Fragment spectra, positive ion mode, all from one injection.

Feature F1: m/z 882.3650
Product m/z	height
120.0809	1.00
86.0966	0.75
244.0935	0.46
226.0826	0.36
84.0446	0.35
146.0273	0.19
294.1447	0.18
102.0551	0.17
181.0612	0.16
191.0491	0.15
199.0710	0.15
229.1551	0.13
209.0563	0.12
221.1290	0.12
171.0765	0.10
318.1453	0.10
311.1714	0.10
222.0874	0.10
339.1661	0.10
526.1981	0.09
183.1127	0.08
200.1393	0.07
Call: Fragments with one fitting formula: 120.0809 C8H10N+, 86.0966 C5H12N+, 84.0446 C4H6NO+. Eluted at 2.5 min.

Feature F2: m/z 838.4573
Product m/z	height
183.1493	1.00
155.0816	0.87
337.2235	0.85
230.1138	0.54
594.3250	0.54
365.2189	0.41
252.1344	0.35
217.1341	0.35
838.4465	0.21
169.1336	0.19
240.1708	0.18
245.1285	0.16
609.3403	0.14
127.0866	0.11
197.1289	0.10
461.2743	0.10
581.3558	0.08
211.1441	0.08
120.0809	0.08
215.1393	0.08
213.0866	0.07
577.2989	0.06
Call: Fragments with one fitting formula: 169.1336 C9H17N2O+, 155.0816 C7H11N2O2+, 127.0866 C6H11N2O+. Eluted at 2.5 min.

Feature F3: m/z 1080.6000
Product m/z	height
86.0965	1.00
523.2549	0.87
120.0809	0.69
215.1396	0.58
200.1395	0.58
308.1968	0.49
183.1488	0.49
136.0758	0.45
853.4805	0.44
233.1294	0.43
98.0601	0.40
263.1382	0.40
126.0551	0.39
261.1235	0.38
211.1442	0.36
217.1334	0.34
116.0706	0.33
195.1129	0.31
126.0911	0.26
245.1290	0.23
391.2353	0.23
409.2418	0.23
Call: Fragments with one fitting formula: 136.0758 C8H10NO+, 120.0809 C8H10N+, 86.0965 C5H12N+. Eluted at 2.7 min.

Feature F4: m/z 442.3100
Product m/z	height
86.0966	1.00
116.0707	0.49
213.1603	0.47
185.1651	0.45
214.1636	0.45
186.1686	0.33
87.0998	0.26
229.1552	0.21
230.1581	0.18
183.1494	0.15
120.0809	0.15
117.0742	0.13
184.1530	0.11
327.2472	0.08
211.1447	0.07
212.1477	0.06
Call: Fragments with one fitting formula: 120.0809 C8H10N+, 116.0707 C5H10NO2+, 86.0966 C5H12N+. Eluted at 2.6 min.

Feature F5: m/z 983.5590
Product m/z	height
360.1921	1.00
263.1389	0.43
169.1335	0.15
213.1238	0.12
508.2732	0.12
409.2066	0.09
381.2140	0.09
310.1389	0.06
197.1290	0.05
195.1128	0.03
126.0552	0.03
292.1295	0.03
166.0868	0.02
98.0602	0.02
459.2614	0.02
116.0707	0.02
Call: Ion formula probably C48H75N10O12+. Another ion of the same compound would help confirm this. Eluted at 3.3 min.

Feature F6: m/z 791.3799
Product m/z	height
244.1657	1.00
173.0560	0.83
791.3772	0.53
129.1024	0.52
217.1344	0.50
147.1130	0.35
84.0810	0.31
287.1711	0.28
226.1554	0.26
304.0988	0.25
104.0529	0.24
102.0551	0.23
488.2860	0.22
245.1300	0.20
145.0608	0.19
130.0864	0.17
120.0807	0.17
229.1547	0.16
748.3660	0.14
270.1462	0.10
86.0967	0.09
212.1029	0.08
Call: Fragments with one fitting formula: 173.0560 C6H9N2O4+, 147.1130 C6H15N2O2+, 129.1024 C6H13N2O+. Eluted at 2.5 min.

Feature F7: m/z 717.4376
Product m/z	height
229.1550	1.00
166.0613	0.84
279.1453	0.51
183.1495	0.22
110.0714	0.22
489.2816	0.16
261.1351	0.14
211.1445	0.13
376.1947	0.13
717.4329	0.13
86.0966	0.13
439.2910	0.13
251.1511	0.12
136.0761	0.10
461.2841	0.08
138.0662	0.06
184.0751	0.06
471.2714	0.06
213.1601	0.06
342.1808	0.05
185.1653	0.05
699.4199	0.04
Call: Fragments with one fitting formula: 136.0761 C8H10NO+, 110.0714 C5H8N3+, 86.0966 C5H12N+. Eluted at 3.3 min.

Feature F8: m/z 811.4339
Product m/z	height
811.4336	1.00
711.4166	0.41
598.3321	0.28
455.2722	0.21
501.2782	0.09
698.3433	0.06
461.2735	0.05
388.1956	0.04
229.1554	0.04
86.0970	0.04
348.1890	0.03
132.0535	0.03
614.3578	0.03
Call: C38H60N8NaO10+; most likely C38H60N8O10 as [M+Na]+. No structure assigned. Another ion of the same compound would help confirm this. Eluted at 3.3 min.

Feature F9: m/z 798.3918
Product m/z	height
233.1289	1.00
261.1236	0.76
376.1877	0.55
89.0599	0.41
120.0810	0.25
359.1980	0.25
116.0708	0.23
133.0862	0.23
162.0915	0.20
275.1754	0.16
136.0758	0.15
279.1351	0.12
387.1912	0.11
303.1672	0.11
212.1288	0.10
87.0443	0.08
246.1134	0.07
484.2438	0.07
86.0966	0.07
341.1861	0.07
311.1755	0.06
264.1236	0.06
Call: Fragments with one fitting formula: 120.0810 C8H10N+, 116.0708 C5H10NO2+, 89.0599 C4H9O2+. Eluted at 3.2 min.

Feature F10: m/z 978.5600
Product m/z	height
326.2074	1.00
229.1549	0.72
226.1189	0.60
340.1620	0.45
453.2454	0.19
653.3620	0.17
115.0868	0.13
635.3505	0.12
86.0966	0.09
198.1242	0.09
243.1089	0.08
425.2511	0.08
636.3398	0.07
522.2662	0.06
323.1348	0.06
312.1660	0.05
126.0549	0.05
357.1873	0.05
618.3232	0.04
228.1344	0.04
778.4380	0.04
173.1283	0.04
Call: C45H76N11O13+; most likely C45H75N11O13 as [M+H]+. No structure assigned. Eluted at 2.8 min.

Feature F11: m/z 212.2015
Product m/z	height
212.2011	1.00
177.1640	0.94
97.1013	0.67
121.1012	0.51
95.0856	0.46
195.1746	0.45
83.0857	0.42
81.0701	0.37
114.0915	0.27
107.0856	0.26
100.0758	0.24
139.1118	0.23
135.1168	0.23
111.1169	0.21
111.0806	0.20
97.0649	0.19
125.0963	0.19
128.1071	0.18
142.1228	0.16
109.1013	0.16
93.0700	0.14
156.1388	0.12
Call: Losses from the precursor: NH3 to 195.1746, H2O + NH3 to 177.1640, C4H8 to 156.1388. Tentatively the lipid FA 13:1 amide (C13H25NO, [M+H]+). Eluted at 3.6 min.

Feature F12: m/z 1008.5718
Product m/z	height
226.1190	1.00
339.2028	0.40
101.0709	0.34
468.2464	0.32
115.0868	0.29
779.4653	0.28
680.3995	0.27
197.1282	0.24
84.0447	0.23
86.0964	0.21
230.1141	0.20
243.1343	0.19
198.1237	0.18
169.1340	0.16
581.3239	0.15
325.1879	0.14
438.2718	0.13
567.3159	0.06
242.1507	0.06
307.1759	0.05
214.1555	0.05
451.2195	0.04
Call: Peaks explained: 226.1190 C10H16N3O3+, 115.0868 C5H11N2O+, 101.0709 C4H9N2O+. Tentatively CCC(C)C(NC(=O)C(CCC(=O)O)NC(=O)C(CC(C)C)NC(=O)C(CCC(N)=O)NC(=O)C1CCCN1C(=O)C(N)C(C)C)C(=O)NC(C(=O)N1CCCC1C(=O)NC(CC(N)=O)C(=O)O)C(C)C or a related isomer (C46H77N11O14, [M+H]+). Eluted at 2.7 min.
Candidates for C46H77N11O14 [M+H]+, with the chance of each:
  CCC(C)C(NC(=O)C(CCC(=O)O)NC(=O)C(CC(C)C)NC(=O)C(CCC(N)=O)NC(=O)C1CCCN1C(=O)C(N)C(C)C)C(=O)NC(C(=O)N1CCCC1C(=O)NC(CC(N)=O)C(=O)O)C(C)C, p=0.24
  none of these, p=0.76

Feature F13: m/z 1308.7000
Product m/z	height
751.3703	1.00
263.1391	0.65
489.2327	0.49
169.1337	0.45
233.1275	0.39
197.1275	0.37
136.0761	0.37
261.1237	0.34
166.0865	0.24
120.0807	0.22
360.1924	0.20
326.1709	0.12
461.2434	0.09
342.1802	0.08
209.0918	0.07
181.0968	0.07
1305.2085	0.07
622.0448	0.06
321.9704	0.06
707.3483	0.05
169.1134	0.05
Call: Fragments with one fitting formula: 169.1337 C9H17N2O+, 136.0761 C8H10NO+, 120.0807 C8H10N+. Eluted at 2.7 min.

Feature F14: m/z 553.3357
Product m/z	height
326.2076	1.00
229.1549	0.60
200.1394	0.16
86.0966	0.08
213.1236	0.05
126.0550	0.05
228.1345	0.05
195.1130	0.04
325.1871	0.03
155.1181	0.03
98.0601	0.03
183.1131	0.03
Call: Tentatively CCC(C)C(NC(=O)C(N)CC(N)=O)C(=O)N1CCCC1C(=O)N1CCCC1C(=O)NC(CC(C)C)C(=O)O or a related isomer (C26H44N6O7, [M+H]+). Likely class: Polypeptides. Eluted at 2.7 min.
Candidates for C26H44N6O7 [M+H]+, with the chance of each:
  CCC(C)C(NC(=O)C(N)CC(N)=O)C(=O)N1CCCC1C(=O)N1CCCC1C(=O)NC(CC(C)C)C(=O)O, p=0.30
  CCC(C)C(NC(=O)C1CCCN1C(=O)C1CCCN1C(=O)C(NC(=O)C(N)CC(N)=O)C(C)CC)C(=O)O (in silico), p=0.10
  none of these, p=0.60

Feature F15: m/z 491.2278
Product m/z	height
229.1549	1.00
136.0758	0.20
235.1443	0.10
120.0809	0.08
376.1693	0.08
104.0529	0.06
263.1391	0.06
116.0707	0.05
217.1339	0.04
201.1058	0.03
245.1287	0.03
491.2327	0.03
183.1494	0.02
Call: Fragments with one fitting formula: 136.0758 C8H10NO+, 120.0809 C8H10N+. Eluted at 2.6 min.

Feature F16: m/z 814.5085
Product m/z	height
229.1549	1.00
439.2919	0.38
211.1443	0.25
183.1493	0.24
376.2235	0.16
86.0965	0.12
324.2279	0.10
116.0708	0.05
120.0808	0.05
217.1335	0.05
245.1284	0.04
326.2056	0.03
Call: Fragments: 229.1549 C11H21N2O3+, 211.1443 C11H19N2O2+, 183.1493 C10H19N2O+. Ion formula probably C42H68N7O9+. Eluted at 2.5 min.

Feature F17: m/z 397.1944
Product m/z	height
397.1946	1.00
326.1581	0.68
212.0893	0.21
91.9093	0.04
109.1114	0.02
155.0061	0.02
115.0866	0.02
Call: Ion formula probably C17H30N2NaO7+. Eluted at 3.4 min.

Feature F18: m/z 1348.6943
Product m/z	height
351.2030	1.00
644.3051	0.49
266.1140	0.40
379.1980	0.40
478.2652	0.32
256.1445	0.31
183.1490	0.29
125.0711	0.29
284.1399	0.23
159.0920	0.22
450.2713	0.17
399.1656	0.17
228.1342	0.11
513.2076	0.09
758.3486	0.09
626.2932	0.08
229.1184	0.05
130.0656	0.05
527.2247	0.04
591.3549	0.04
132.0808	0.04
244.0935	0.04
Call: Main product ions: 266.1140 C12H16N3O4+, 256.1445 C15H18N3O+, 183.1490 C10H19N2O+. Ion formula probably C63H94N15O18+. Eluted at 3.4 min.

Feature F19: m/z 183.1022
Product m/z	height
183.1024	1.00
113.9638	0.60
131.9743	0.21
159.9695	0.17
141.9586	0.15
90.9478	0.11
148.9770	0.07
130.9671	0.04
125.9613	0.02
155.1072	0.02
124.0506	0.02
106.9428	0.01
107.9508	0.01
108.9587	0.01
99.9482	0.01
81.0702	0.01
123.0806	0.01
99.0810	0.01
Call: Reads as inorganic or metal-containing ion. Eluted at 3.7 min.

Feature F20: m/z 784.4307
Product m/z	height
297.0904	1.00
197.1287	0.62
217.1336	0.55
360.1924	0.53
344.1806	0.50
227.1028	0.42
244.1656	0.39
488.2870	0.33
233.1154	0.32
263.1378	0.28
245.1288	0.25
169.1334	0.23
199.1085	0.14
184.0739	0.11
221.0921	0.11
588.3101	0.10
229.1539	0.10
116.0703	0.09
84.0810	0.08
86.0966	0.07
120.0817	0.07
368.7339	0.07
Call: Fragments with one fitting formula: 116.0703 C5H10NO2+, 86.0966 C5H12N+, 84.0810 C5H10N+. Eluted at 3.0 min.

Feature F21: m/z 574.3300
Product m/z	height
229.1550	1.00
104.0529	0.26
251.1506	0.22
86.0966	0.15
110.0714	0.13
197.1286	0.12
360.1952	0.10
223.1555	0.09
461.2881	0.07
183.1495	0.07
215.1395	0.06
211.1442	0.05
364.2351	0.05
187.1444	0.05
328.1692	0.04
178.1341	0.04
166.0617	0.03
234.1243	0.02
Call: Fragments with one fitting formula: 110.0714 C5H8N3+, 86.0966 C5H12N+. Eluted at 2.7 min.

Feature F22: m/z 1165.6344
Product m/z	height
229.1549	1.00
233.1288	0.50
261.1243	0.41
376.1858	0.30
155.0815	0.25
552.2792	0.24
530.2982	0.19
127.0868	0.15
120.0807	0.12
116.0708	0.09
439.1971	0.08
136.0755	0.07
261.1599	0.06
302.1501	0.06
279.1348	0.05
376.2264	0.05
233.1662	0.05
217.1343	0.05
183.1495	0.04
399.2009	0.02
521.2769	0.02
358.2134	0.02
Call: Fragments with one fitting formula: 155.0815 C7H11N2O2+, 127.0868 C6H11N2O+, 120.0807 C8H10N+. Eluted at 2.8 min.

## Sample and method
Sample origin: Bacillus cereus
Acquired on: Q Exactive
Preparation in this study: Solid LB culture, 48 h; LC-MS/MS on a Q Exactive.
This injection: genotype: wild type; time: 48 h; strain: AH187; medium: LB agar
Project: Baccereus
